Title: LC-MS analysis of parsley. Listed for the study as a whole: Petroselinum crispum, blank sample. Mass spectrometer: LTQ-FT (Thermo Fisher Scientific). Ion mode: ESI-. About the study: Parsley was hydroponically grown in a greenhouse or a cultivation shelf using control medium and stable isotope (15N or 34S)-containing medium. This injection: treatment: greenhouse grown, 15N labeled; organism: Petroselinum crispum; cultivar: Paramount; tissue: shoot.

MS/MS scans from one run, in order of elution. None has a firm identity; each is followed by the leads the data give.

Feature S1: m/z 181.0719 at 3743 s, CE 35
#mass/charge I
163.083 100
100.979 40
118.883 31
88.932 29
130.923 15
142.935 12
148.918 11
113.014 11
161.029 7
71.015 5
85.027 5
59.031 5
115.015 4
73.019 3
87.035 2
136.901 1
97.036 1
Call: Ion formula probably C6H13O6-. A better scan would help confirm this. Some main peaks are unassigned, so the spectrum may be mixed. The spectrum may be mixed.

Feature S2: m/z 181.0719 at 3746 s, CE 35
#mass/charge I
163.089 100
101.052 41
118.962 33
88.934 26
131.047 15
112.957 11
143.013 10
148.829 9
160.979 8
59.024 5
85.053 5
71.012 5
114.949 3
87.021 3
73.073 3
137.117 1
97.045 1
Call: Ion formula probably C6H13O6-. Some main peaks are unassigned, so the spectrum may be mixed.

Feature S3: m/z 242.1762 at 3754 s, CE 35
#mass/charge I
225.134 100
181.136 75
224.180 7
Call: Ion formula probably C13H24NO3-. A better scan would help confirm this. Some main peaks are unassigned, so the spectrum may be mixed.

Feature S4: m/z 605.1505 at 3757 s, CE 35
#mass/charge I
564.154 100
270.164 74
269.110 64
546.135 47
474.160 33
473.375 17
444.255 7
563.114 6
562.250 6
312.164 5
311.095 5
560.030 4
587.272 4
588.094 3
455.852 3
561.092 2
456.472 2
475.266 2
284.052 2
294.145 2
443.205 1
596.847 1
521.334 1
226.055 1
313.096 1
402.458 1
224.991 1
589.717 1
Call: Ion formula probably C28H29O15-. A better scan would help confirm this. Some main peaks are unassigned, so the spectrum may be mixed.

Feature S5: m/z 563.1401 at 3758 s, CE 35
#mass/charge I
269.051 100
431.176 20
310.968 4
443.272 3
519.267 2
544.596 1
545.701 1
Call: Ion C26H27O14-, likely [M-H]- of C26H28O14; structure open.
Annotated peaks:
  269.051: C8H13O10-
Ranked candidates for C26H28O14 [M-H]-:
  Apiin, O=c1cc(-c2ccc(O)cc2)oc2cc(OC3OC(CO)C(O)C(O)C3OC3OCC(O)(CO)C3O)cc(O)c12 (30%)
  O=c1cc(-c2ccc(O)cc2)oc2cc(OC3OC(CO)C(OC4OCC(O)(CO)C4O)C(O)C3O)cc(O)c12 (5%)
  O=c1cc(-c2ccc(OC3OC(CO)C(OC4OC(CO)C(O)C4O)C(O)C3O)cc2)oc2cc(O)cc(O)c12 (4%)
  none of these (61%)

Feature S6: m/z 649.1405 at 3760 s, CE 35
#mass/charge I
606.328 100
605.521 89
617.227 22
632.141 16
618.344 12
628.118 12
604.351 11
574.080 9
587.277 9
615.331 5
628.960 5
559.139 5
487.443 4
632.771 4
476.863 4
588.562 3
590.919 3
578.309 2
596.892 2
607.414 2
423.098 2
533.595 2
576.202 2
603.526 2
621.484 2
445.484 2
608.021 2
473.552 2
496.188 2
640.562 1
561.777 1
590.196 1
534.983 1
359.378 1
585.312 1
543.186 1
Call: Ion formula probably C29H29O17-. Some main peaks are unassigned, so the spectrum may be mixed.

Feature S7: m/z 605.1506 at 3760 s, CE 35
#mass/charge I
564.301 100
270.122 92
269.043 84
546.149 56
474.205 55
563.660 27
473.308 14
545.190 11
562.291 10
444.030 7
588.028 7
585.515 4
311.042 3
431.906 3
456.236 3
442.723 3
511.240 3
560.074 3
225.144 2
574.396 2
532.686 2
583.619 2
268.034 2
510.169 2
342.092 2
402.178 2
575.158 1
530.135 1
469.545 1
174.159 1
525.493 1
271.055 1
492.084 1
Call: Ion formula probably C28H29O15-. A better scan would help confirm this. Some main peaks are unassigned, so the spectrum may be mixed.

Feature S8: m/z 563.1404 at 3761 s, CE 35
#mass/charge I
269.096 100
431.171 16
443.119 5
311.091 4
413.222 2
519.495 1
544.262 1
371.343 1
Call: Ion formula probably C26H27O14-. A better scan would help confirm this.
